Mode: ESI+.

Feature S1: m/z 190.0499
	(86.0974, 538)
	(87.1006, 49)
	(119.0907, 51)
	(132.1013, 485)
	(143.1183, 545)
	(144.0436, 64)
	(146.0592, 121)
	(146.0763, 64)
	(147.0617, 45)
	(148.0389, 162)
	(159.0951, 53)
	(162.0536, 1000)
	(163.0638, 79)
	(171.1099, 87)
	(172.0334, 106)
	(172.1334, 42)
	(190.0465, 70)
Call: Tentative composition C10H8NO3+. A better scan would help confirm this. Some main peaks are unassigned, so the spectrum may be mixed. RT 68 s.

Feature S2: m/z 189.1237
	(86.0973, 563) (C5H12N+)
	(118.0848, 72)
	(132.1024, 558) (C6H14NO2+ loss of C2H3NO)
	(133.1075, 50)
	(135.0454, 42)
	(143.1181, 1000) (C7H15N2O+ loss of CH2O2)
	(152.0426, 52)
	(171.1049, 47)
	(187.0567, 50)
	(189.1218, 429) (precursor)
Call: Ion C8H17N2O3+, likely [M+H]+ of C8H16N2O3; structure open. A better scan would help confirm this. RT 57 s.
Possible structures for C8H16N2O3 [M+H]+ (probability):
  15% Gly-Ile, CCC(C)C(NC(=O)CN)C(=O)O
  85% something else

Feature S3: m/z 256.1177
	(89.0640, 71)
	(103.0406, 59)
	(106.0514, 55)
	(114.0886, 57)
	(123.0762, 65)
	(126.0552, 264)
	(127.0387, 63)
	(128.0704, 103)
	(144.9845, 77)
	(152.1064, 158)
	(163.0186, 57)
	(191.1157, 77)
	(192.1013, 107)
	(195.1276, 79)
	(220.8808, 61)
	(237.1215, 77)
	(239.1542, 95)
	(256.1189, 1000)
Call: Tentative composition C12H18NO5+. RT 64 s.

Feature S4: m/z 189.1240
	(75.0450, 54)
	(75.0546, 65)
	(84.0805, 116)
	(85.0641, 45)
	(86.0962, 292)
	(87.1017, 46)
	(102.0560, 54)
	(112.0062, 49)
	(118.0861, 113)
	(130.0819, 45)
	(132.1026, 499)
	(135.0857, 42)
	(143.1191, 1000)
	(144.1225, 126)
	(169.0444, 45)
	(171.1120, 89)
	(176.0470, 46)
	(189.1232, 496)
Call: Tentative composition C8H17N2O3+. A better scan would help confirm this. RT 56 s.

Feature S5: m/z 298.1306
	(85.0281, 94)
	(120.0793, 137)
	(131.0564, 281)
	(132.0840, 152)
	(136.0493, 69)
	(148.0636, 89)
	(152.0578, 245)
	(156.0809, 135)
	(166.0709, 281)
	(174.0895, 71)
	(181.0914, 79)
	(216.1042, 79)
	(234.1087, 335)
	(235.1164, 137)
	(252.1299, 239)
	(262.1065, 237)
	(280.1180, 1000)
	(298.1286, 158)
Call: Fragments with one fitting formula: 156.0809 C11H10N+, 85.0281 C4H5O2+. Formula: undetermined. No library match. RT 52 s.

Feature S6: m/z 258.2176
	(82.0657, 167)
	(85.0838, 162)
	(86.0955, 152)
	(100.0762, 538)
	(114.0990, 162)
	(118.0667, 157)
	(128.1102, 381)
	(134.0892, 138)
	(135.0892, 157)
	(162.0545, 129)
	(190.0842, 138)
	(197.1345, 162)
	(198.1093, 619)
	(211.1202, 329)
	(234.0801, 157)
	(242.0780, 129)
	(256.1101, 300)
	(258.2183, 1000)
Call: Fragments with one fitting formula: 100.0762 C5H10NO+, 82.0657 C5H8N+. Formula: undetermined. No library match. RT 76 s.

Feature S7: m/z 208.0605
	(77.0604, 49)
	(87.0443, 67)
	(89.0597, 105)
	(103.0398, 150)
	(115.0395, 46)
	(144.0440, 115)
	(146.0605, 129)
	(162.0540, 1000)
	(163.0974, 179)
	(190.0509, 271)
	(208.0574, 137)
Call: Composition C10H10NO4+; not identified further. A better scan would help confirm this. RT 66 s.

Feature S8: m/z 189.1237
	(75.0531, 43)
	(84.0475, 78)
	(86.0963, 567) (C5H12N+)
	(100.0755, 43) (C5H10NO+ loss of C3H7NO2)
	(108.0844, 66)
	(111.0239, 49)
	(116.0515, 51)
	(132.1013, 599) (C6H14NO2+ loss of C2H3NO)
	(143.1186, 1000) (C7H15N2O+ loss of CH2O2)
	(144.1167, 45)
	(144.9687, 64)
	(161.1304, 45)
	(164.9848, 43)
	(166.0409, 51)
	(170.1179, 81)
	(171.1130, 45) (C8H15N2O2+ loss of H2O)
	(189.1236, 480) (precursor)
Call: Ion C8H17N2O3+, likely [M+H]+ of C8H16N2O3; structure open. A better scan would help confirm this. RT 55 s.
Possible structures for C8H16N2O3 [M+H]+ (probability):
  30% Gly-Leu, CC(C)CC(NC(=O)CN)C(=O)O
  10% Gly-Ile, CCC(C)C(NC(=O)CN)C(=O)O
  60% something else

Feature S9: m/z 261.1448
	(84.0452, 164) (C4H6NO+)
	(84.0788, 99)
	(86.0976, 312)
	(96.0490, 55)
	(96.8664, 55)
	(129.1129, 60)
	(130.0529, 58)
	(132.1011, 322) (C6H14NO2+)
	(133.1077, 54)
	(169.1299, 71)
	(196.1503, 154)
	(197.1282, 756) (C10H17N2O2+ loss of CH2O2 + H2O)
	(198.1356, 86)
	(215.1306, 94)
	(242.1484, 463)
	(243.1350, 1000) (C11H19N2O4+ loss of H2O)
	(243.1816, 54)
	(244.1346, 101)
Call: Ion C11H21N2O5+, likely [M+H]+ of C11H20N2O5; structure open. A better scan would help confirm this. RT 58 s.
Possible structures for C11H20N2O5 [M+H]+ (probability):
  20% gamma-Glutamylleucine, CC(C)CC(NC(=O)CCC(N)C(=O)O)C(=O)O
  80% something else

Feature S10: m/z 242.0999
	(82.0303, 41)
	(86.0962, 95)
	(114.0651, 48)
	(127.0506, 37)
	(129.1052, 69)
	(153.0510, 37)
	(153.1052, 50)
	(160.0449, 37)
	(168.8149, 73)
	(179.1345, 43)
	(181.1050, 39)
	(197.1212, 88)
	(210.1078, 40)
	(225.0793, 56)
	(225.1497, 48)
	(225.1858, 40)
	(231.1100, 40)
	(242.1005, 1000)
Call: Composition C9H17NNaO5+; not identified further. This ion alone may not settle the call. RT 57 s.

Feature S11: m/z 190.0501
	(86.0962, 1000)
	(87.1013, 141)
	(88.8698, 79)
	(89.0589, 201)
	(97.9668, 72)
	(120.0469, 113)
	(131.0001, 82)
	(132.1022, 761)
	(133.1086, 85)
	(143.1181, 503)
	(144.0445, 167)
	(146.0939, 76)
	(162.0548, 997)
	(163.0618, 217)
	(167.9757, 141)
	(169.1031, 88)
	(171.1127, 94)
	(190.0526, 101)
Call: Tentative composition C10H8NO3+. A better scan would help confirm this. Some main peaks are unassigned, so the spectrum may be mixed. RT 67 s.

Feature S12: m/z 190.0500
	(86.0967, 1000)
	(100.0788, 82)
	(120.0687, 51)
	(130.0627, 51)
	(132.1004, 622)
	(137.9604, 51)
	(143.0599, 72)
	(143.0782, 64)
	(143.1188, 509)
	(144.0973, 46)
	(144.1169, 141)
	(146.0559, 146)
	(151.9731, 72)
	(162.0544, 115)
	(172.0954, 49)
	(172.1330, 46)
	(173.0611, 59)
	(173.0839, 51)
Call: Tentative composition C10H8NO3+. A better scan would help confirm this. Some main peaks are unassigned, so the spectrum may be mixed. RT 66 s.

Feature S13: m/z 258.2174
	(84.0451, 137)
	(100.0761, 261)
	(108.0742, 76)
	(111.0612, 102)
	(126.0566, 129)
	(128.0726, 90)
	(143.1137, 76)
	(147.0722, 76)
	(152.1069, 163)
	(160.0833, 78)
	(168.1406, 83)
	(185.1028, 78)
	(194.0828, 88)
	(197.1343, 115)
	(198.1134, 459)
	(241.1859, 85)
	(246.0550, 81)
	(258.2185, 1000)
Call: Tentative composition C13H28N3O2+. The call may need more than this one scan. RT 73 s.

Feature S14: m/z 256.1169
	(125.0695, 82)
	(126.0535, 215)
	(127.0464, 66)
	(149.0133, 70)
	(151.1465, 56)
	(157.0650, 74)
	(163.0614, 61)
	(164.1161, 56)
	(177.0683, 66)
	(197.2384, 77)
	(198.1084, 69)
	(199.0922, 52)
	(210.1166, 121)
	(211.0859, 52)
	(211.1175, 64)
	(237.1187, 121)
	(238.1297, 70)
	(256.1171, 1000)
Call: Formula: undetermined. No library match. RT 65 s.

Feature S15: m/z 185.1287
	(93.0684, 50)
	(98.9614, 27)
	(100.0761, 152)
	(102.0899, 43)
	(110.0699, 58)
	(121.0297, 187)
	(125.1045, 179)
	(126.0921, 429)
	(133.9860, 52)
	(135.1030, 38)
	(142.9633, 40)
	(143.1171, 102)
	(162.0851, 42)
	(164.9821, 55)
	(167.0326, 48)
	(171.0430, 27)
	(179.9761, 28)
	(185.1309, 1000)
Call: Mass differences fit C2H2O to 143.1171. Fragments with one fitting formula: 100.0761 C5H10NO+. Formula: undetermined. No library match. RT 82 s.

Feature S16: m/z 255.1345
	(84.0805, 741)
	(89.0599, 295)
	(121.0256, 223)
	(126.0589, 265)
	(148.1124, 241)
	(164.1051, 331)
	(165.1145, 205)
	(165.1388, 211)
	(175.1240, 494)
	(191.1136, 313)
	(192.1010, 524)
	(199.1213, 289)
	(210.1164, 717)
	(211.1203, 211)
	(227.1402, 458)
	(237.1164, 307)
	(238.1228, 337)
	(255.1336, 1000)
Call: Tentative composition C12H19N2O4+. A better scan would help confirm this. RT 80 s.

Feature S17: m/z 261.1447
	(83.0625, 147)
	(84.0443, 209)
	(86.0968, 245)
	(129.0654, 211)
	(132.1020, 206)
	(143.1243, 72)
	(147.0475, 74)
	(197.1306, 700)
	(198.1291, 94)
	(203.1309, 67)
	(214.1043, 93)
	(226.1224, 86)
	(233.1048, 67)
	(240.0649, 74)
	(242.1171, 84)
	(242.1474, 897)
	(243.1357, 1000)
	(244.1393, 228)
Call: Composition C11H21N2O5+; not identified further. A better scan would help confirm this. RT 57 s.

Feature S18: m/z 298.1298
	(93.0675, 81)
	(103.0529, 84)
	(120.0815, 207) (C8H10N+)
	(131.0603, 107)
	(152.0562, 158) (C4H10NO5+)
	(156.0751, 107)
	(166.0701, 219) (C5H12NO5+)
	(174.0926, 177)
	(188.8226, 81)
	(216.0994, 181)
	(217.0801, 88)
	(234.1112, 493)
	(235.1197, 84)
	(245.1032, 86)
	(254.1562, 81)
	(262.1088, 498)
	(280.1171, 1000) (C14H18NO5+ loss of H2O)
	(281.1234, 365)
Call: Ion C14H20NO6+, likely [M+H]+ of C14H19NO6; structure open. A better scan would help confirm this. RT 53 s.
Possible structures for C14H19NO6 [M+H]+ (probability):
  16% O=C(O)C(Cc1ccccc1)NCC1(O)OCC(O)C1O
  7% O=C(O)C(Cc1ccccc1)NCC(=O)C(O)C(O)CO
  77% something else

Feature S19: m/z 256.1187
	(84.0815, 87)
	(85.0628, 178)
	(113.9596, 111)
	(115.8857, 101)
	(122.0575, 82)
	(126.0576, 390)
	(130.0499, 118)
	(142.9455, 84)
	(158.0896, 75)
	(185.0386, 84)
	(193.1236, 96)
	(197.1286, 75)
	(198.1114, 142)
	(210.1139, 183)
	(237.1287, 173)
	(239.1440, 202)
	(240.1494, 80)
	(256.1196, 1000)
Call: Mass differences fit CH2O2 to 210.1139. Fragments with one fitting formula: 130.0499 C5H8NO3+. Formula: undetermined. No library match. RT 62 s.

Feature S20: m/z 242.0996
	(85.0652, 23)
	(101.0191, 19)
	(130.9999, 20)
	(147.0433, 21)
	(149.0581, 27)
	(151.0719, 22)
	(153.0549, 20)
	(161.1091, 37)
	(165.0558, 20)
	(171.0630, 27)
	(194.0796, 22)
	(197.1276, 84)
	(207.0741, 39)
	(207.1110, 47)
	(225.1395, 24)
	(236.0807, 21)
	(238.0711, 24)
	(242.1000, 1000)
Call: Composition C9H17NNaO5+; not identified further. This ion alone may not settle the call. RT 58 s.

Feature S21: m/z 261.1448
	(83.0608, 111) (C4H7N2+)
	(84.0439, 289) (C4H6NO+)
	(84.0786, 75)
	(86.0964, 285) (C5H12N+)
	(102.0555, 187) (C4H8NO2+)
	(116.0237, 68)
	(127.0457, 57)
	(132.1015, 194) (C6H14NO2+)
	(143.1188, 303) (C7H15N2O+)
	(152.1066, 121) (C9H14NO+)
	(196.1413, 123)
	(197.1288, 732) (C10H17N2O2+ loss of CH2O2 + H2O)
	(198.1103, 103)
	(198.1309, 59)
	(214.1067, 66) (C10H16NO4+ loss of CH5NO)
	(242.1512, 428)
	(243.1359, 1000)
	(244.1406, 378)
Call: Ion C11H21N2O5+, likely [M+H]+ of C11H20N2O5; structure open. A better scan would help confirm this. RT 59 s.
Possible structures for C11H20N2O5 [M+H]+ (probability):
  20% gamma-Glutamylleucine, CC(C)CC(NC(=O)CCC(N)C(=O)O)C(=O)O
  80% something else

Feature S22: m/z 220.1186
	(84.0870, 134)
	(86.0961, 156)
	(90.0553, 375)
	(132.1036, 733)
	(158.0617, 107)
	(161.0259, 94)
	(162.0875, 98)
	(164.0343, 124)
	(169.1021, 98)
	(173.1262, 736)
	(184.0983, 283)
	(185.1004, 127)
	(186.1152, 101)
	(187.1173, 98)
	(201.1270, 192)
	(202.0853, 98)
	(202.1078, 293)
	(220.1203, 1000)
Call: Mass differences fit H2O to 202.1078, 2 H2O to 184.0983. Fragments with one fitting formula: 90.0553 C3H8NO2+, 86.0961 C5H12N+. Often a marker: 86.0961 (leucine or isoleucine immonium); isomers are possible. Formula: undetermined. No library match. RT 55 s.

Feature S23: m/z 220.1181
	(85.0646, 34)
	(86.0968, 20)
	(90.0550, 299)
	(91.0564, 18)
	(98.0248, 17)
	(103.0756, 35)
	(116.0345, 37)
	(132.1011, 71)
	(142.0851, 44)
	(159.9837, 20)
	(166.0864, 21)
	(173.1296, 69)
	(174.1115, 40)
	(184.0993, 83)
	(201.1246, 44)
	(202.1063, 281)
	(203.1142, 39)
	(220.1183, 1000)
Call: Composition C9H18NO5+; not identified further. A better scan would help confirm this. RT 57 s.

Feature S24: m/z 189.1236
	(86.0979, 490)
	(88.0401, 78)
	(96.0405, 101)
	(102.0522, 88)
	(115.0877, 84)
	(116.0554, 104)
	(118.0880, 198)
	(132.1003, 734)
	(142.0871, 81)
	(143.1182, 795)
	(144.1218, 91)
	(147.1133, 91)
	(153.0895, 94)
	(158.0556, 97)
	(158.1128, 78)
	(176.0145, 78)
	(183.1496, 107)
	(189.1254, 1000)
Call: Mass differences fit C2H2O to 147.1133, CH2O2 to 143.1182. Fragments with one fitting formula: 147.1133 C6H15N2O2+, 143.1182 C7H15N2O+. Formula: undetermined. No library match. RT 56 s.

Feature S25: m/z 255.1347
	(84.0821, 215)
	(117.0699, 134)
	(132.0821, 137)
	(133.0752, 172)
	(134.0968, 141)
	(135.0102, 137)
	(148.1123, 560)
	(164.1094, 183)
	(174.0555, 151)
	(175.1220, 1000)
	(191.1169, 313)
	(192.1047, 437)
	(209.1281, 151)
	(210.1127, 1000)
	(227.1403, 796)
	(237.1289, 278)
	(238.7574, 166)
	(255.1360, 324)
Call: Composition C12H19N2O4+; not identified further. A better scan would help confirm this. RT 81 s.

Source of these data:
Species: Homo sapiens
MS platform: maXis impact HD
Extract: 90% ethanol-water
Method: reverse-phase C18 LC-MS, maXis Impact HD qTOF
Material: stool (fecal swab)
Dataset: American Gut Phase 1 - Metabolomics
